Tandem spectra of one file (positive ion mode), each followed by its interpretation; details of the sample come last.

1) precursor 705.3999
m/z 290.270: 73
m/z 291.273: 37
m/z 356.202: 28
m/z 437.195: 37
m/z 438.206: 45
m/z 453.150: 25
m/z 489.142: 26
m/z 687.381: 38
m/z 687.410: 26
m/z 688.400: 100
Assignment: Tentative composition C43H53N4O5+. Retention time: 6.1 min.
Ranked candidates for C43H52N4O5 [M+H]+: CCC1=C(CC)c2nc1cc1nc(cc3[nH]c(cc4[nH]c(c(CC)c4CC)c2-c2c(CO)cc(OC)cc2OC)c(C)c3CCO)C(CCO)=C1C, p=15%; CCC1=C(CC)c2nc1cc1[nH]c(cc3[nH]c(cc4nc(c2-c2c(CO)cc(OC)cc2OC)C(CC)=C4CC)c(C)c3CCO)c(CCO)c1C, p=11%; not listed, p=74%

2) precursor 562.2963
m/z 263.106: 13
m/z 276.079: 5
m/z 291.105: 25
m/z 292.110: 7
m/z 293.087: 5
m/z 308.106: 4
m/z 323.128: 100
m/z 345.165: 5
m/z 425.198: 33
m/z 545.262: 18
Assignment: Tentative composition C30H44NO9+. Much of the strong signal is not assigned to this ion. Retention time: 6.1 min.

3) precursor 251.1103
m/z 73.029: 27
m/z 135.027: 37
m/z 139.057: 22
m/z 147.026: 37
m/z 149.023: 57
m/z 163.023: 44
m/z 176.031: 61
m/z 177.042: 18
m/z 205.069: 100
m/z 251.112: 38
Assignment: Mass differences fit C2H6O to 205.069. Low-mass fragments fit 73.029 C3H5O2+. Retention time: 6.1 min.

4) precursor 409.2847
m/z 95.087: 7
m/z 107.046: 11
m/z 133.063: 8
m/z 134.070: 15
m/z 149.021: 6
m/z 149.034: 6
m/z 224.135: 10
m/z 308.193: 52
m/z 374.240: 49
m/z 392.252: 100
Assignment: Tentative composition C21H37N4O4+. Retention time: 6.2 min.
Ranked candidates for C21H33N3O4 [M+NH4]+: CC(C)(C)C(=O)Nc1cc(NC(=O)C(C)(C)C)c(O)c(NC(=O)C(C)(C)C)c1 (in silico), p=17%; not listed, p=83%

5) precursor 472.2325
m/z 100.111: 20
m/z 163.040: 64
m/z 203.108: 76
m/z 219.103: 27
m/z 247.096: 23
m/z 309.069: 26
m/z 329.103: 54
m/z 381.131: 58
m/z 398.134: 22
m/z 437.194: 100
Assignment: Mass differences fit H2O + NH3 to 437.194. Tentative composition C26H34NO7+. This ion alone may not settle the call. Retention time: 6.2 min.

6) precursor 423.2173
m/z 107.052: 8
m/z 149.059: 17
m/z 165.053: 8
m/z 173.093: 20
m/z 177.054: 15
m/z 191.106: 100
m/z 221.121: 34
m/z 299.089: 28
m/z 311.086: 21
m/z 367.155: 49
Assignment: Mass differences fit C4H8 to 367.155. Tentatively 1-Methoxyficifolinol, COc1c(CC=C(C)C)c(O)cc2c1C1Oc3cc(O)c(CC=C(C)C)cc3C1CO2 or a related isomer (C26H30O5, [M+H]+). Class: Isoflavonoids. Retention time: 6.4 min.
Ranked candidates for C26H30O5 [M+H]+: 1-Methoxyficifolinol, COc1c(CC=C(C)C)c(O)cc2c1C1Oc3cc(O)c(CC=C(C)C)cc3C1CO2, p=9%; COc1c2c(cc(O)c1CC=C(C)C)OCC(c1ccc(O)c(CC=C(C)C)c1O)=C2, p=5%; not listed, p=86%

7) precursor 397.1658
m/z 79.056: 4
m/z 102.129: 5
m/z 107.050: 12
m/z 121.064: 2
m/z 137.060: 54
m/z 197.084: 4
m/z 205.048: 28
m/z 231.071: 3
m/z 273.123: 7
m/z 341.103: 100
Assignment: Mass differences fit C4H8 to 341.103. Ion C23H25O6+, likely [M+H]+ of C23H24O6; structure open. Retention time: 6.5 min.

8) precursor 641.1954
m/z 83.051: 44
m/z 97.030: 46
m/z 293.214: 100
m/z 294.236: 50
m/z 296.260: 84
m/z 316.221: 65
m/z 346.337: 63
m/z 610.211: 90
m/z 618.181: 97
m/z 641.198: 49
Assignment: Not annotated. Retention time: 6.5 min.

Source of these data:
Source given for the study: unidentified soil organisms
Acquired on: TripleTOF 5600
Method: positive mode, TripleTOF 5600
Material: soil
Dataset: Nitrogen deposition soil samples
Accession: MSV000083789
